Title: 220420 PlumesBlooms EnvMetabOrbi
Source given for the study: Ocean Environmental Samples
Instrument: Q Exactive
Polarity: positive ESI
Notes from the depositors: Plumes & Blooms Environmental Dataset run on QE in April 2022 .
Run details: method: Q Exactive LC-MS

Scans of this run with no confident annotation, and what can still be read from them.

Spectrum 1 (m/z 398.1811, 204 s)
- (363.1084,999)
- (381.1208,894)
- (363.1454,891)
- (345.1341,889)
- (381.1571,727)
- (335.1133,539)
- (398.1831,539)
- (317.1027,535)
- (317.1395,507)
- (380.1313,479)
Ion C19H28NO8+, likely [M+NH4]+ of C19H24O8; structure open.
Fragment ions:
- 398.1831 C19H28NO8+ (precursor)
- 345.1341 C19H21O6+ (loss of 2 H2O + NH3)
- 335.1133 C17H19O7+ (loss of C2H9NO)
- 317.1395 C18H21O5+ (loss of CH7NO3)
- 317.1027 C17H17O6+ (loss of C2H11NO2)

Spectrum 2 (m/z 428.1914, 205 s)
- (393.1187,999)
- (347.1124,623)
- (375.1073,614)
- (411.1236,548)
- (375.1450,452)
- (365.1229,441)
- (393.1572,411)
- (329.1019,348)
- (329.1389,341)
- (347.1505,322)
Ion C20H30NO9+, likely [M+NH4]+ of C20H26O9; structure open.
Fragment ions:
- 375.1450 C20H23O7+ (loss of 2 H2O + NH3)
- 365.1229 C18H21O8+ (loss of C2H9NO)
- 347.1124 C18H19O7+ (loss of C2H11NO2)
- 329.1389 C19H21O5+ (loss of CH9NO4)
- 329.1019 C18H17O6+ (loss of C2H13NO3)

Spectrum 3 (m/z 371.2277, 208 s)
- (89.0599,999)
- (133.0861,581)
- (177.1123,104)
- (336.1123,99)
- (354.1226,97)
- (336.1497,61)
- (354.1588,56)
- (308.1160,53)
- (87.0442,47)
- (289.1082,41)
[M+H]+ of C16H34O9; best candidate, uncertain: Octaethylene glycol, OCCOCCOCCOCCOCCOCCOCCOCCO.
Candidates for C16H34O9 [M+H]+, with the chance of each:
- Octaethylene glycol, OCCOCCOCCOCCOCCOCCOCCOCCO 0.65
- other 0.35
Fragment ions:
- 177.1123 C8H17O4+
- 133.0861 C6H13O3+
- 89.0599 C4H9O2+
- 87.0442 C4H7O2+

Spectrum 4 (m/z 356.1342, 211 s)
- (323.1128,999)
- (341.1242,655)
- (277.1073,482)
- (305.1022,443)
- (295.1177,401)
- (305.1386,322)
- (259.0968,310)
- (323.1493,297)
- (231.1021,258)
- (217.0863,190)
Composition C16H22NO8+; not identified further. This scan alone may not settle the call.

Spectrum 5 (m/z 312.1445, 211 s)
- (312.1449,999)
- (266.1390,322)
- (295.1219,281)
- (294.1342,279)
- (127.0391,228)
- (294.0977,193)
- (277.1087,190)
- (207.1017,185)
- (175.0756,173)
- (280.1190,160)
Ion C15H22NO6+, likely [M+H]+ of C15H21NO6; structure open.
Candidates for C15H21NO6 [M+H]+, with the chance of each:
- Domoic acid, CC(=CC=CC(C)C(=O)O)C1CNC(C(=O)O)C1CC(=O)O 0.16
- other 0.84
Fragment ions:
- 312.1449 C15H22NO6+ (precursor)
- 294.1342 C15H20NO5+ (loss of H2O)
- 280.1190 C14H18NO5+ (loss of CH4O)
- 266.1390 C14H20NO4+ (loss of CH2O2)
- 207.1017 C12H15O3+
- 175.0756 C11H11O2+
- 127.0391 C6H7O3+

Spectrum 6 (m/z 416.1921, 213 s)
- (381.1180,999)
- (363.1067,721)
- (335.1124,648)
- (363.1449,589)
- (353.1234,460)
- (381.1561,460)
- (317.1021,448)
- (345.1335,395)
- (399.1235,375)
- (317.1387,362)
Ion C19H30NO9+, likely [M+NH4]+ of C19H26O9; structure open.
Fragment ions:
- 363.1449 C19H23O7+ (loss of 2 H2O + NH3)
- 353.1234 C17H21O8+ (loss of C2H9NO)
- 345.1335 C19H21O6+ (loss of H9NO3)
- 335.1124 C17H19O7+ (loss of C2H11NO2)
- 317.1387 C18H21O5+ (loss of CH9NO4)
- 317.1021 C17H17O6+ (loss of C2H13NO3)

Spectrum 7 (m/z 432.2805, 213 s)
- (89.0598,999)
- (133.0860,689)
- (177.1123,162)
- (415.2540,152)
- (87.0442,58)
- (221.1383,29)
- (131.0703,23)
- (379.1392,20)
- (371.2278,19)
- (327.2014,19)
[M+NH4]+ of C18H38O10, probably Nonaethylene glycol, OCCOCCOCCOCCOCCOCCOCCOCCOCCO. Likely class: Organooxygen compounds.
Candidates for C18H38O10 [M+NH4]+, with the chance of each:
- Nonaethylene glycol, OCCOCCOCCOCCOCCOCCOCCOCCOCCO 0.88
- other 0.12
Fragment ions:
- 415.2540 C18H39O10+ (loss of NH3)
- 177.1123 C8H17O4+ (piece *CCOCCOCCOCCO)
- 133.0860 C6H13O3+ (piece *CCOCCOCCO)
- 89.0598 C4H9O2+ (piece *CCOCCO)
- 87.0442 C4H7O2+

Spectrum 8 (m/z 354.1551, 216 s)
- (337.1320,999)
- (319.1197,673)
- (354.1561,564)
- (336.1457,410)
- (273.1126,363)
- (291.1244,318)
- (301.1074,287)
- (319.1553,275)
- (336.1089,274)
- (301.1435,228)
Composition C17H24NO7+; not identified further.

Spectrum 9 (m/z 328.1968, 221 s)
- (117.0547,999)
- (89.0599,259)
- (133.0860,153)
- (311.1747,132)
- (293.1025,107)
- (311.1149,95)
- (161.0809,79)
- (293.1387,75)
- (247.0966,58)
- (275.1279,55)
[M+NH4]+ of C13H26O8; a weak lead is COC(=O)COCCOCCOCCOCCOCCO or something close to it.
Candidates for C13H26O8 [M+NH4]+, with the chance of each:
- COC(=O)COCCOCCOCCOCCOCCO 0.24
- other 0.76
Fragment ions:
- 161.0809 C7H13O4+
- 133.0860 C6H13O3+
- 117.0547 C5H9O3+
- 89.0599 C4H9O2+

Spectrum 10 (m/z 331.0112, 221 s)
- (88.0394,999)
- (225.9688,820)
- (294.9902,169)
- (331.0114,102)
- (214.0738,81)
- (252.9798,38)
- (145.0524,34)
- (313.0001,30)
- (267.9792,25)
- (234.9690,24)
Ion formula probably C12H14BrN2O4+. What was isolated is the M+2 isotope of that ion.

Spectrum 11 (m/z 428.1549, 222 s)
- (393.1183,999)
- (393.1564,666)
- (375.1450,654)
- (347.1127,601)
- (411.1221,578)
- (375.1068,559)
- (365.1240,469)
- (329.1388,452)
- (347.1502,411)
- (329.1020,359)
Ion C19H26NO10+, likely [M+NH4]+ of C19H22O10; structure open.
Fragment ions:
- 393.1183 C19H21O9+ (loss of H2O + NH3)
- 375.1068 C19H19O8+ (loss of 2 H2O + NH3)
- 365.1240 C18H21O8+ (loss of CH5NO2)
- 347.1127 C18H19O7+ (loss of CH7NO3)
- 329.1020 C18H17O6+ (loss of CH9NO4)

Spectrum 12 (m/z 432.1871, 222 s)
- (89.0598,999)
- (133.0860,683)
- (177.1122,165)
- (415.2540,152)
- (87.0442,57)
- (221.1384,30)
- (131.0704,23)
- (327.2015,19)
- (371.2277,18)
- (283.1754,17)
Ion formula probably C19H30NO10+.
Fragment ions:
- 177.1122 C8H17O4+
- 133.0860 C6H13O3+
- 89.0598 C4H9O2+
- 87.0442 C4H7O2+

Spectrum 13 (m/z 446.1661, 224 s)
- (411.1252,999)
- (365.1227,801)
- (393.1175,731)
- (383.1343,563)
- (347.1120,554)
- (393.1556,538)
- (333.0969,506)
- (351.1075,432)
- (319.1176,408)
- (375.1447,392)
Ion C19H28NO11+, likely [M+NH4]+ of C19H24O11; structure open.
Fragment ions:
- 393.1175 C19H21O9+ (loss of 2 H2O + NH3)
- 383.1343 C18H23O9+ (loss of CH5NO2)
- 365.1227 C18H21O8+ (loss of CH7NO3)
- 351.1075 C17H19O8+ (loss of C2H9NO3)
- 347.1120 C18H19O7+ (loss of CH9NO4)
- 333.0969 C17H17O7+
- 319.1176 C17H19O6+

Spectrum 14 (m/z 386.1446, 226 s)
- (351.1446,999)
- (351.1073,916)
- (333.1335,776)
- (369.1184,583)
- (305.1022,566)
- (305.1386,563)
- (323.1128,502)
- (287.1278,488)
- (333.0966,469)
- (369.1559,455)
Ion C17H24NO9+, likely [M+NH4]+ of C17H20O9; structure open.
Fragment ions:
- 369.1184 C17H21O9+ (loss of NH3)
- 351.1073 C17H19O8+ (loss of H2O + NH3)
- 333.0966 C17H17O7+ (loss of 2 H2O + NH3)
- 323.1128 C16H19O7+ (loss of CH5NO2)
- 305.1022 C16H17O6+ (loss of CH7NO3)

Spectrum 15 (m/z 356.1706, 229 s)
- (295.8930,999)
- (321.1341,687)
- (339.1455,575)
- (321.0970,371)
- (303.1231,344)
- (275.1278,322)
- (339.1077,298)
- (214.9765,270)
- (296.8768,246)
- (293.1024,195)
Ion C17H26NO7+, likely [M+NH4]+ of C17H22O7; structure open.
